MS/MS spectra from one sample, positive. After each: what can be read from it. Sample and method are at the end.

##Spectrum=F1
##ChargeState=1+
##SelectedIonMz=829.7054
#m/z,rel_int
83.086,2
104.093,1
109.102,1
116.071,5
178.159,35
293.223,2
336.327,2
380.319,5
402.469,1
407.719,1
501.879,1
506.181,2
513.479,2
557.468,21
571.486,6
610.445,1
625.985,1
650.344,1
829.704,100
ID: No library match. Formula: undetermined. Small ions: 116.071 C5H10NO2+, 83.086 C6H11+. Elutes at 6.5 min.

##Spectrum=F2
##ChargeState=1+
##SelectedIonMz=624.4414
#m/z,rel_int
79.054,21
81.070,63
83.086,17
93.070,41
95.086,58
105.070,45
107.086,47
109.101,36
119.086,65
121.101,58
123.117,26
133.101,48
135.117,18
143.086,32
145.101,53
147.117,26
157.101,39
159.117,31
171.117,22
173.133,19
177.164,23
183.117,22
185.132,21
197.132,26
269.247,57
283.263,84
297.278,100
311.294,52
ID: Best ion formula, uncertain: C42H58NO3+. Confidence 0.82. Elutes at 7.2 min.
Assigned peaks: 311.294 C20H39O2+ | 297.278 C19H37O2+ | 283.263 C18H35O2+ | 269.247 C17H33O2+ | 197.132 C15H17+ | 185.132 C14H17+ | 183.117 C14H15+ | 177.164 C13H21+ | 173.133 C13H17+ | 171.117 C13H15+ | 159.117 C12H15+ | 157.101 C12H13+ | 147.117 C11H15+ | 145.101 C11H13+ | 143.086 C11H11+ | 135.117 C10H15+ | 133.101 C10H13+ | 123.117 C9H15+ | 121.101 C9H13+ | 119.086 C9H11+ | 109.101 C8H13+ | 107.086 C8H11+ | 105.070 C8H9+ | 95.086 C7H11+ | 93.070 C7H9+ | 83.086 C6H11+ | 81.070 C6H9+ | 79.054 C6H7+

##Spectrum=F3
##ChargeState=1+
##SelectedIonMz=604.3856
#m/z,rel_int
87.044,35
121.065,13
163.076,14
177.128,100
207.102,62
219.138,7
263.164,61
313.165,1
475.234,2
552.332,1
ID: [M+NH4]+ of C34H50O8, probably Cc1cc(CCC(=O)OCCOCCOCCOC(=O)CCc2cc(C)c(O)c(C(C)(C)C)c2)cc(C(C)(C)C)c1O. Class: Benzene and substituted derivatives. Confidence 0.85. Elutes at 6.9 min.
Candidates for C34H50O8 [M+NH4]+, with the chance of each: Cc1cc(CCC(=O)OCCOCCOCCOC(=O)CCc2cc(C)c(O)c(C(C)(C)C)c2)cc(C(C)(C)C)c1O (85%) | something else (15%)
Assigned peaks: 263.164 C16H23O3+ | 219.138 C14H19O2+ | 207.102 C12H15O3+ | 177.128 C12H17O+ | 163.076 C10H11O2+ | 121.065 C8H9O+ | 87.044 C4H7O2+

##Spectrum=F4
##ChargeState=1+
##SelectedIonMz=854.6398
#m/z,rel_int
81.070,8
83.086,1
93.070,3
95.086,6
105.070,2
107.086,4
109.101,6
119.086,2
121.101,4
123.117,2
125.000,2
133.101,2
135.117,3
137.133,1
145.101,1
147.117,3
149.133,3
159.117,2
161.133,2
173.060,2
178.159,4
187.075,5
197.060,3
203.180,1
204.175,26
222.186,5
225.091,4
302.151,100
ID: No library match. Formula: undetermined. Small ions: 109.101 C8H13+, 95.086 C7H11+, 81.070 C6H9+. Elutes at 6.5 min.

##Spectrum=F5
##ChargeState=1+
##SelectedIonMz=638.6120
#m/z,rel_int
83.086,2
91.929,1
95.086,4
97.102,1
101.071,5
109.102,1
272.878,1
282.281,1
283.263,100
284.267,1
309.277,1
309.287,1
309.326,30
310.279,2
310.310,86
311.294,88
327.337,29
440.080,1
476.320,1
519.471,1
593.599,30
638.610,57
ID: Best ion formula, uncertain: C40H80NO4+. Another ion of the same compound would help confirm this. Confidence 0.52. Elutes at 7.0 min.
Assigned peaks: 638.610 precursor | 311.294 C20H39O2+ | 310.310 C20H40NO+ | 283.263 C18H35O2+ | 95.086 C7H11+

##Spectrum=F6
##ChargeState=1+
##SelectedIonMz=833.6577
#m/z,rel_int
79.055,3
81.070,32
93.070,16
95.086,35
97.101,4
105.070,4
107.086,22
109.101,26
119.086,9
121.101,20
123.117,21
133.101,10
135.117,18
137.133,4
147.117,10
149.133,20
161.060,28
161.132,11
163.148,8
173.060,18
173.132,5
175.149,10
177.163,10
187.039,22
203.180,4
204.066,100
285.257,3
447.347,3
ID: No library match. Formula: undetermined. Small ions: 163.148 C12H19+, 161.132 C12H17+, 149.133 C11H17+, 147.117 C11H15+, 135.117 C10H15+, 133.101 C10H13+, 123.117 C9H15+, 121.101 C9H13+, 119.086 C9H11+, 109.101 C8H13+, 107.086 C8H11+, 95.086 C7H11+, 93.070 C7H9+, 81.070 C6H9+. Elutes at 7.2 min.

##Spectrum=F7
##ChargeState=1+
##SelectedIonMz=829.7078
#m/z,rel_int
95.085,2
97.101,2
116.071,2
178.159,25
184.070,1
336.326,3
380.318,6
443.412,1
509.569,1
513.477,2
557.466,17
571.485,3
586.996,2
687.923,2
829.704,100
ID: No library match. Formula: undetermined. Small ions: 116.071 C5H10NO2+, 97.101 C7H13+, 95.085 C7H11+. Elutes at 7.4 min.

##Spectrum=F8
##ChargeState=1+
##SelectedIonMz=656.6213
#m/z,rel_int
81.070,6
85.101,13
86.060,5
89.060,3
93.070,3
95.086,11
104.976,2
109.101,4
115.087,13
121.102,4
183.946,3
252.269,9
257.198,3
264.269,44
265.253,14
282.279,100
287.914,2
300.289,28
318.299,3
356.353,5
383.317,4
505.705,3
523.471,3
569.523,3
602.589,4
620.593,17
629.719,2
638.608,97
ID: Tentatively the lipid Cer 40:0;O4 (C40H81NO5, [M+H]+). Confidence 0.54. Elutes at 7.0 min.
Assigned peaks: 638.608 C40H80NO4+ | 356.353 C22H46NO2+ | 300.289 C18H38NO2+ | 282.279 C18H36NO+ | 265.253 C18H33O+ | 264.269 C18H34N+ | 252.269 C17H34N+ | 121.102 C9H13+ | 109.101 C8H13+ | 95.086 C7H11+ | 86.060 C4H8NO+ | 85.101 C6H13+ | 81.070 C6H9+

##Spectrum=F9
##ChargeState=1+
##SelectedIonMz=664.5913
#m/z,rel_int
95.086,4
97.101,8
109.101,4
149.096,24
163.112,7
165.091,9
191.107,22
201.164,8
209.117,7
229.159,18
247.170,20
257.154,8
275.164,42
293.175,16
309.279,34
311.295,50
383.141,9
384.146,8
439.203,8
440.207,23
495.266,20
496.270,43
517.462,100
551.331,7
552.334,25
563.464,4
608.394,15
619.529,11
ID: Ion C41H78NO5+, likely [M+NH4]+ of C41H74O5; structure open. A better scan would help confirm this. Confidence 0.74. Elutes at 6.5 min.
Assigned peaks: 619.529 C39H71O5+ | 517.462 C34H61O3+ | 311.295 C20H39O2+ | 309.279 C20H37O2+ | 293.175 C17H25O4+ | 275.164 C17H23O3+ | 257.154 C17H21O2+ | 247.170 C16H23O2+ | 229.159 C16H21O+ | 209.117 C12H17O3+ | 201.164 C15H21+ | 191.107 C12H15O2+ | 165.091 C10H13O2+ | 163.112 C11H15O+ | 149.096 C10H13O+ | 109.101 C8H13+ | 97.101 C7H13+

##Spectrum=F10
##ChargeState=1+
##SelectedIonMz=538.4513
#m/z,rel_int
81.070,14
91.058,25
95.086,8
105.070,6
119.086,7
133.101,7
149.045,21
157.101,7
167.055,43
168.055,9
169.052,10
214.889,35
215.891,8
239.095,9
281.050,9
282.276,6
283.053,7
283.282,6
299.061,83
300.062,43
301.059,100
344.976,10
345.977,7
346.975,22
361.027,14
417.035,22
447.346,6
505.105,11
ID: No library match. Formula: undetermined. Small ions: 157.101 C12H13+, 133.101 C10H13+, 119.086 C9H11+, 105.070 C8H9+, 95.086 C7H11+, 81.070 C6H9+. Elutes at 6.8 min.

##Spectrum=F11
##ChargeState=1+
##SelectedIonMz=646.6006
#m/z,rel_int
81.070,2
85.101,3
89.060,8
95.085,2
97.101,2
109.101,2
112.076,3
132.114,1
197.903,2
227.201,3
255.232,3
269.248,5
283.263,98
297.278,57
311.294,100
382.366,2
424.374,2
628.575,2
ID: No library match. Candidate ion formulas, none certain: C38H80NO6+ (score 0.67, explains 90%). If right, neutral C38H76O6, [M+NH4]+. Under C38H80NO6+: assigned ions: 311.294 C20H39O2+, 297.278 C19H37O2+, 283.263 C18H35O2+, 269.248 C17H33O2+. Elutes at 7.3 min.

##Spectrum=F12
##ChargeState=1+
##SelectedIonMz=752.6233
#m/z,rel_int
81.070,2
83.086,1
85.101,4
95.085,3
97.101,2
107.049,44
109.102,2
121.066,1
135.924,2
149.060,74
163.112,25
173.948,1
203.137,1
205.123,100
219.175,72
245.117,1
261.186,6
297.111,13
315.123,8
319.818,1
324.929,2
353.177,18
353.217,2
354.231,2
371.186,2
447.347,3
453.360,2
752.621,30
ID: Best ion formula, uncertain: C48H82NO5+. Confidence 0.76. Elutes at 6.9 min.
Assigned peaks: 752.621 precursor | 353.177 C22H25O4+ | 315.123 C18H19O5+ | 297.111 C18H17O4+ | 261.186 C17H25O2+ | 219.175 C15H23O+ | 205.123 C13H17O2+ | 163.112 C11H15O+ | 149.060 C9H9O2+ | 107.049 C7H7O+

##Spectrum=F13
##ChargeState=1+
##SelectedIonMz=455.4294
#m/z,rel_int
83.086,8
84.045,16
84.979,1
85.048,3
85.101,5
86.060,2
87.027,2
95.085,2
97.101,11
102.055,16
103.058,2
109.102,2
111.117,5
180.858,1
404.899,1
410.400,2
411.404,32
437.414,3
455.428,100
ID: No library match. Formula: undetermined. Small ions: 111.117 C8H15+, 109.102 C8H13+, 102.055 C4H8NO2+, 97.101 C7H13+, 95.085 C7H11+, 86.060 C4H8NO+, 85.101 C6H13+, 84.045 C4H6NO+, 83.086 C6H11+. Elutes at 6.8 min.

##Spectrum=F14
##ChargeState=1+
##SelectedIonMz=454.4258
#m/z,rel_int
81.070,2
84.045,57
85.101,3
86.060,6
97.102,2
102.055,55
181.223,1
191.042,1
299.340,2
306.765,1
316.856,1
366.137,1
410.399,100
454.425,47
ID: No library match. Candidate ion formulas, none certain: C28H56NO3+ (score 0.89, explains 82%). If right, neutral C28H55NO3, [M+H]+. Under C28H56NO3+: peaks explained: 410.399 C26H52NO2+, 102.055 C4H8NO2+, 86.060 C4H8NO+, 84.045 C4H6NO+. Elutes at 6.6 min.

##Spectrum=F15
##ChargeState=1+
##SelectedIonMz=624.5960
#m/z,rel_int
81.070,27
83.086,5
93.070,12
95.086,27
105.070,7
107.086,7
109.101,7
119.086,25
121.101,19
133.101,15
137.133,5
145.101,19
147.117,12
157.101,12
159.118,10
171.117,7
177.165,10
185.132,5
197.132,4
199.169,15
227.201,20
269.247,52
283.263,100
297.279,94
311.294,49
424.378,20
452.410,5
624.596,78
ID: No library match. Candidate ion formulas, none certain: C39H78NO4+ (score 0.68, explains 100%). Under C39H78NO4+: peaks explained: 452.410 C28H54NO3+, 424.378 C26H50NO3+, 311.294 C20H39O2+, 297.279 C19H37O2+, 283.263 C18H35O2+, 269.247 C17H33O2+, 227.201 C14H27O2+, 199.169 C12H23O2+, 197.132 C15H17+, 185.132 C14H17+, 177.165 C13H21+, 171.117 C13H15+, 159.118 C12H15+, 157.101 C12H13+, 147.117 C11H15+, 145.101 C11H13+, 137.133 C10H17+, 133.101 C10H13+, 121.101 C9H13+, 119.086 C9H11+, 109.101 C8H13+, 107.086 C8H11+, 105.070 C8H9+, 95.086 C7H11+, 93.070 C7H9+, 83.086 C6H11+, 81.070 C6H9+. Elutes at 7.3 min.

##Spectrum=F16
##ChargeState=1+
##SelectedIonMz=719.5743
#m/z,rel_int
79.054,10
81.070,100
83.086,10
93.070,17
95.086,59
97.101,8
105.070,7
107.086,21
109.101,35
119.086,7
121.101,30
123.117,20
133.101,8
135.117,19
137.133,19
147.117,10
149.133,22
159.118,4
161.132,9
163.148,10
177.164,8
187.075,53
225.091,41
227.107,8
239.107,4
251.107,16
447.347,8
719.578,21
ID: [M+H]+ of C51H74O2; a weak lead is Dihydromenaquinone-8, CC(C)=CCCC(C)=CCCC(C)=CCCC(C)=CCCC(C)=CCCC(C)=CCCC(C)CCCC(C)=CCC1=C(C)C(=O)c2ccccc2C1=O or something close to it. Class: Prenol lipids. Confidence 0.51. Elutes at 6.4 min.
Candidates for C51H74O2 [M+H]+, with the chance of each: Dihydromenaquinone-8, CC(C)=CCCC(C)=CCCC(C)=CCCC(C)=CCCC(C)=CCCC(C)=CCCC(C)CCCC(C)=CCC1=C(C)C(=O)c2ccccc2C1=O (15%) | something else (85%)
Assigned peaks: 719.578 precursor | 251.107 C17H15O2+ | 239.107 C16H15O2+ | 227.107 C15H15O2+ | 225.091 C15H13O2+ | 187.075 C12H11O2+ | 177.164 C13H21+ | 163.148 C12H19+ | 161.132 C12H17+ | 149.133 C11H17+ | 147.117 C11H15+ | 137.133 C10H17+ | 135.117 C10H15+ | 133.101 C10H13+ | 123.117 C9H15+ | 121.101 C9H13+ | 119.086 C9H11+ | 109.101 C8H13+ | 107.086 C8H11+ | 105.070 C8H9+ | 97.101 C7H13+ | 95.086 C7H11+ | 93.070 C7H9+ | 83.086 C6H11+ | 81.070 C6H9+ | 79.054 C6H7+

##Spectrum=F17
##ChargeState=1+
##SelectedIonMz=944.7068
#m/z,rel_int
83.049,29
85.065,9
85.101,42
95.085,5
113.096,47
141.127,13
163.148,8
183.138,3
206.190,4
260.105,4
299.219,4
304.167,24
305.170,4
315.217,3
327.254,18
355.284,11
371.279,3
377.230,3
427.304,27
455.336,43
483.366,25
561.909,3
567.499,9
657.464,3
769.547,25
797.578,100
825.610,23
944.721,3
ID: Best ion formula, uncertain: C52H98NO13+. Confidence 0.61. Elutes at 7.1 min.
Candidates for C52H94O13 [M+NH4]+, with the chance of each: CCCCCCC(=O)OCC(COCC(COC(=O)CCCCCC)(COC(=O)CCCCCC)COC(=O)CCCCCC)(COC(=O)CCCCCC)COC(=O)CCCCCC (13%) | something else (87%)
Assigned peaks: 825.610 C47H85O11+ | 797.578 C45H81O11+ | 769.547 C43H77O11+ | 567.499 C35H67O5+ | 455.336 C26H47O6+ | 427.304 C24H43O6+ | 355.284 C21H39O4+ | 327.254 C19H35O4+ | 304.167 C18H24O4+• | 163.148 C12H19+ | 141.127 C9H17O+ | 113.096 C7H13O+ | 95.085 C7H11+ | 85.101 C6H13+ | 85.065 C5H9O+ | 83.049 C5H7O+

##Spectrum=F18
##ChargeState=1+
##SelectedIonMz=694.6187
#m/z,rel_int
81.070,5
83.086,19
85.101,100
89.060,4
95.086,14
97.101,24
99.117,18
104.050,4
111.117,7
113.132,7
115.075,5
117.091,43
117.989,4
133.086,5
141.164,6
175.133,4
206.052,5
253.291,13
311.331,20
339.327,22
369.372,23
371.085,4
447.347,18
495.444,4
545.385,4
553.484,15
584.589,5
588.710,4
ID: Ion C39H84NO8+, likely [M+NH4]+ of C39H80O8; structure open. Class: Organooxygen compounds. Confidence 0.84. Elutes at 6.6 min.
Candidates for C39H80O8 [M+NH4]+, with the chance of each: CCCCCCCCCCCCCCCCCCOCC(C)OCC(C)OCC(C)OCC(C)OCC(C)OCC(C)OCC(C)O (in silico) (19%) | CCCCCCCCCCCCCCCCCCOC(C)COC(C)COC(C)COC(C)COC(C)COC(C)COC(C)CO (7%) | something else (74%)
Assigned peaks: 369.372 C24H49O2+ | 339.327 C22H43O2+ | 311.331 C21H43O+ | 253.291 C18H37+ | 175.133 C9H19O3+ | 141.164 C10H21+ | 117.091 C6H13O2+ | 115.075 C6H11O2+ | 113.132 C8H17+ | 111.117 C8H15+ | 99.117 C7H15+ | 97.101 C7H13+ | 95.086 C7H11+ | 85.101 C6H13+ | 83.086 C6H11+ | 81.070 C6H9+

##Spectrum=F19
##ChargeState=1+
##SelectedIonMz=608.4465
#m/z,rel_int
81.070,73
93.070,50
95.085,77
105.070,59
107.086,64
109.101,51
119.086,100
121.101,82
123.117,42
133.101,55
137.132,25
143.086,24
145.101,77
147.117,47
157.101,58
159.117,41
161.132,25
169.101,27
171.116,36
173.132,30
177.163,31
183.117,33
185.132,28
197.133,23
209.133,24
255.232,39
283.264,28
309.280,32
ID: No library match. Candidate ion formulas, none certain: C42H58NO2+ (score 0.28, explains 100%). Small ions: 173.132 C13H17+, 169.101 C13H13+, 159.117 C12H15+, 157.101 C12H13+, 147.117 C11H15+, 145.101 C11H13+, 143.086 C11H11+, 137.132 C10H17+, 133.101 C10H13+, 123.117 C9H15+, 121.101 C9H13+, 119.086 C9H11+, 109.101 C8H13+, 107.086 C8H11+, 105.070 C8H9+, 95.085 C7H11+, 93.070 C7H9+, 81.070 C6H9+. Elutes at 7.1 min.

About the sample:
Mass spectrometer: Q-Exactive
Study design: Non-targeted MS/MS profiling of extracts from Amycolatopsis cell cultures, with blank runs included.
Run type: blank
Method: Q-Exactive LC-MS/MS
Data set: Amycolatopsis Extracts
